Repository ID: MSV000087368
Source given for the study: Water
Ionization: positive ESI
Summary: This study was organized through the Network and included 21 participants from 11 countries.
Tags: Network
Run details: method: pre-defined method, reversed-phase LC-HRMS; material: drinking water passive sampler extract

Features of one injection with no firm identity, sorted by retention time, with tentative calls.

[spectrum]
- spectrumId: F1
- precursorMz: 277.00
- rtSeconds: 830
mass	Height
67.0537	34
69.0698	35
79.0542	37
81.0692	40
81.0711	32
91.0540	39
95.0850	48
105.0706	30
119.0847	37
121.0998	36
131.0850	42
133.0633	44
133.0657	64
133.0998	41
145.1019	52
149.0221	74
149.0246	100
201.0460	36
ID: By mass alone: 91.0540 C7H7+, 79.0542 C6H7+, 69.0698 C5H9+. Often a marker: 91.0540 (benzyl or tropylium); isomers are possible.

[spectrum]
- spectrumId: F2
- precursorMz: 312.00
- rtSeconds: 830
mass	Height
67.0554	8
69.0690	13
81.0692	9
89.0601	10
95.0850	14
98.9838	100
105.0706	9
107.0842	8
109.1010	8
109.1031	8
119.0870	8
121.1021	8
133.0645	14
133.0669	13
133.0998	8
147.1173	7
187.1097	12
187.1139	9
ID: By mass alone: 109.1010 C8H13+, 89.0601 C4H9O2+.

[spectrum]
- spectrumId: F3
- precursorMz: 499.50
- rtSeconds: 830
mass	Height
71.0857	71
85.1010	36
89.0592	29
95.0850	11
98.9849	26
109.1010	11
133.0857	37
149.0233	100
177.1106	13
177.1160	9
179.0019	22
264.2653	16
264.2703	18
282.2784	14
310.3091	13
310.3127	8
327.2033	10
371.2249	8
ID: By mass alone: 109.1010 C8H13+, 85.1010 C6H13+, 71.0857 C5H11+.

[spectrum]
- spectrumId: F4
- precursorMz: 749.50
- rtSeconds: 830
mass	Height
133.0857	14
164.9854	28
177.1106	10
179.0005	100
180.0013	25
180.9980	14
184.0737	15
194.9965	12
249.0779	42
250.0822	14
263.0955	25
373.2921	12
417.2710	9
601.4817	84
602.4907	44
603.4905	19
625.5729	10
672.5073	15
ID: Unassigned.

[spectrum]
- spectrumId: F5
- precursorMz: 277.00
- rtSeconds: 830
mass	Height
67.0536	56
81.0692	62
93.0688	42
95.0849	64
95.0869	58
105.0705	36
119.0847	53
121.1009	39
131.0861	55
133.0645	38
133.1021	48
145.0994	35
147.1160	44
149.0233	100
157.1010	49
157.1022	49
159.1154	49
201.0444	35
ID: Not annotated.

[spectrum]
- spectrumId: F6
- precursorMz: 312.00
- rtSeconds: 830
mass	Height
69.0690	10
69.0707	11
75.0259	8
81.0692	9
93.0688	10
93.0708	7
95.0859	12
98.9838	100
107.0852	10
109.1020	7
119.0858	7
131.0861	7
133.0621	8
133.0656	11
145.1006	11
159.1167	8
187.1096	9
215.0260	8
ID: By mass alone: 107.0852 C8H11+, 95.0859 C7H11+.

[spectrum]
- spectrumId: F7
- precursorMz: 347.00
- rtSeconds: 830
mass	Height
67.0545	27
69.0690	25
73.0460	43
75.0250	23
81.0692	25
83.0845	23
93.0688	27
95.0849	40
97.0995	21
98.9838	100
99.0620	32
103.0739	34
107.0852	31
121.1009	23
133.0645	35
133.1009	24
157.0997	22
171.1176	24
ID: By mass alone: 133.0645 C9H9O+, 121.1009 C9H13+, 107.0852 C8H11+, 67.0545 C5H7+.

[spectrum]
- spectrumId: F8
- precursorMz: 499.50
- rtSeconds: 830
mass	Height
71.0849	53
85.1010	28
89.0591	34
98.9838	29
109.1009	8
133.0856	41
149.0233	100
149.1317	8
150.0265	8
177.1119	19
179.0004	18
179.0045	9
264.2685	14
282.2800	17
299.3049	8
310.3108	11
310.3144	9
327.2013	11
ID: By mass alone: 109.1009 C8H13+, 85.1010 C6H13+.

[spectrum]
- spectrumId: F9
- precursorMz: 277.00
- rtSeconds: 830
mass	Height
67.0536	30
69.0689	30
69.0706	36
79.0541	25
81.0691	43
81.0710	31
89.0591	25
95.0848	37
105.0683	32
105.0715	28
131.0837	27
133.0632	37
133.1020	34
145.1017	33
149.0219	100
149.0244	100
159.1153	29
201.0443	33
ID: By mass alone: 79.0541 C6H7+.

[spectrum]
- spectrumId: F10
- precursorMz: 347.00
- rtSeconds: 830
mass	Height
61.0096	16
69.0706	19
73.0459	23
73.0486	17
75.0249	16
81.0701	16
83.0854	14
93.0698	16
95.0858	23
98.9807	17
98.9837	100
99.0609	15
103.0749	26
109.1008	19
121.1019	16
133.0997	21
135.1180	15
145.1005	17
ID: By mass alone: 109.1008 C8H13+, 95.0858 C7H11+, 93.0698 C7H9+, 83.0854 C6H11+, 81.0701 C6H9+.

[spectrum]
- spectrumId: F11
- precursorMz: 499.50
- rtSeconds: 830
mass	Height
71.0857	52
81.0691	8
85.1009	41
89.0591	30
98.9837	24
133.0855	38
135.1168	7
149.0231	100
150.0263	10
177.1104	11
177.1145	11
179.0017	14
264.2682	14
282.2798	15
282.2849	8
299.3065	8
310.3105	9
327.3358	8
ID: By mass alone: 149.0231 C8H5O3+, 135.1168 C10H15+, 85.1009 C6H13+, 71.0857 C5H11+. Often a marker: 149.0231 (phthalate); isomers are possible.

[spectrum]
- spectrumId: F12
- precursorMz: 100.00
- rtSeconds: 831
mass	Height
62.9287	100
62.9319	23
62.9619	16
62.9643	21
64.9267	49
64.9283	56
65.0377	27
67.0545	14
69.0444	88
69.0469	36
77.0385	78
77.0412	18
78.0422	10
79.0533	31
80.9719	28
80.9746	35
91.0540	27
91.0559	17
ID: Not annotated.

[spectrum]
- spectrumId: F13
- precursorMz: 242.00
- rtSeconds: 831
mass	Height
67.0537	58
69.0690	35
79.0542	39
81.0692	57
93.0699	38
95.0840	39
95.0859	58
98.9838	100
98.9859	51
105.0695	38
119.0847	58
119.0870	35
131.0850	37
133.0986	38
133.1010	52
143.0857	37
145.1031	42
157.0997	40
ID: Unknown.

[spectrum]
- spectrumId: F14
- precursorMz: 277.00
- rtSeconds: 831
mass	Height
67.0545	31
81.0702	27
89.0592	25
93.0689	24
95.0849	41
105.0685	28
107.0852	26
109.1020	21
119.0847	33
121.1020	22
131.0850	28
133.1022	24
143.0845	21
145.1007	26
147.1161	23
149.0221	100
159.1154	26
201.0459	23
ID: By mass alone: 67.0545 C5H7+.

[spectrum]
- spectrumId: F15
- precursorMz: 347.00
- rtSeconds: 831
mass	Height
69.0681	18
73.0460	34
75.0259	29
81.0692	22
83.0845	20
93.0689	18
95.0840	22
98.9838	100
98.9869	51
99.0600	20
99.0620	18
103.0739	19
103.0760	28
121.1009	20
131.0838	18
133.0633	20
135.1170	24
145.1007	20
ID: By mass alone: 135.1170 C10H15+, 121.1009 C9H13+.

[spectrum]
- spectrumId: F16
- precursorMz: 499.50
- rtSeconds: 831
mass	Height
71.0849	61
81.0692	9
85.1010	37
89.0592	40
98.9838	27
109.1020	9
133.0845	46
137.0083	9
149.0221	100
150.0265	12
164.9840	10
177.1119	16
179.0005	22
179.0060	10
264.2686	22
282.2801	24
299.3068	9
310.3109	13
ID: By mass alone: 85.1010 C6H13+.

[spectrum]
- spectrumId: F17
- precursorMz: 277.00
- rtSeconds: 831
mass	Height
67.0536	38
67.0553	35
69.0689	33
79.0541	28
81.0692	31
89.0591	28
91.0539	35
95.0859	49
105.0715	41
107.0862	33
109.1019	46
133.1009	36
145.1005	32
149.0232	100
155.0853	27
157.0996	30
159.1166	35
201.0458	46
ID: By mass alone: 149.0232 C8H5O3+, 91.0539 C7H7+, 79.0541 C6H7+. Often a marker: 149.0232 (phthalate), 91.0539 (benzyl or tropylium); isomers are possible.

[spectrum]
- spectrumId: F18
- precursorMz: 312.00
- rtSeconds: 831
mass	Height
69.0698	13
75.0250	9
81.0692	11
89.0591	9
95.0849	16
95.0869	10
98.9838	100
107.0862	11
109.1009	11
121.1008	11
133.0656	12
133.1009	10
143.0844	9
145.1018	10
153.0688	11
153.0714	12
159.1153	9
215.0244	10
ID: By mass alone: 109.1009 C8H13+, 69.0698 C5H9+.

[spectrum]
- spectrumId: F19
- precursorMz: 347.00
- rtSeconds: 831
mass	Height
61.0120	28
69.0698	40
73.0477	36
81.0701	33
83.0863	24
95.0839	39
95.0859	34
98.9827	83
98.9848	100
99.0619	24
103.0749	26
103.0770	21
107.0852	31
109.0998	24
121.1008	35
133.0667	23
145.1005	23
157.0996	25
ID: By mass alone: 121.1008 C9H13+, 107.0852 C8H11+, 95.0859 C7H11+, 81.0701 C6H9+, 69.0698 C5H9+.

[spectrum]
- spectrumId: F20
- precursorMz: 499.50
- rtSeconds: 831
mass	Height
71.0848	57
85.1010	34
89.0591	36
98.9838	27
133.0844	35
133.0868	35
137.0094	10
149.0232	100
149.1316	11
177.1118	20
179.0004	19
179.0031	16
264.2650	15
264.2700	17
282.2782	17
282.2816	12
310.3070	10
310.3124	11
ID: By mass alone: 149.0232 C8H5O3+, 85.1010 C6H13+. Often a marker: 149.0232 (phthalate); isomers are possible.

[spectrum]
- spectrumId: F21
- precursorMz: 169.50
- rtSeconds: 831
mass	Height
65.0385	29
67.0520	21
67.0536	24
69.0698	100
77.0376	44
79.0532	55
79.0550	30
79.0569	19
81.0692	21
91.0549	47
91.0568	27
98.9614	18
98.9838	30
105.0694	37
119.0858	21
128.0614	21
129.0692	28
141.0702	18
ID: Unassigned.

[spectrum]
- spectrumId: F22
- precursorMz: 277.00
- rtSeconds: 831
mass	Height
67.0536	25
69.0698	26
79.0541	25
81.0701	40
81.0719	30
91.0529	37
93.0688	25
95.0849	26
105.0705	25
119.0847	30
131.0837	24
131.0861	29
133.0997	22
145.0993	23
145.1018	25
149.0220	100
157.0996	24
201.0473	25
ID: By mass alone: 79.0541 C6H7+, 69.0698 C5H9+.

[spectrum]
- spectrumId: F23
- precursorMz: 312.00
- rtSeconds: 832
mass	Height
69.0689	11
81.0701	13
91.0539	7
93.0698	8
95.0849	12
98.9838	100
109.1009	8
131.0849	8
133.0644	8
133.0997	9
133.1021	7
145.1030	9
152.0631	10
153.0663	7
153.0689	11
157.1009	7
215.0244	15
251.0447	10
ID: By mass alone: 109.1009 C8H13+, 93.0698 C7H9+, 91.0539 C7H7+, 81.0701 C6H9+.

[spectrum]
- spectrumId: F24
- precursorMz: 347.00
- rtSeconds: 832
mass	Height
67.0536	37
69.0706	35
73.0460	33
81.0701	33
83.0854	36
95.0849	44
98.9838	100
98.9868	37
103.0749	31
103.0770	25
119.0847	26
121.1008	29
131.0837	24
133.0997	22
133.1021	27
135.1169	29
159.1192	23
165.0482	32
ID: By mass alone: 135.1169 C10H15+, 121.1008 C9H13+, 83.0854 C6H11+, 81.0701 C6H9+.

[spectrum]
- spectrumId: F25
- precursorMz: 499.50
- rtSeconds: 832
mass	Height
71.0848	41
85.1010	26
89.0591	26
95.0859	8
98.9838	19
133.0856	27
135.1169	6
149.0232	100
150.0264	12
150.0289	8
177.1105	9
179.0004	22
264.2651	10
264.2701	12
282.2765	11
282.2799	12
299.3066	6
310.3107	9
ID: By mass alone: 135.1169 C10H15+, 95.0859 C7H11+, 85.1010 C6H13+.
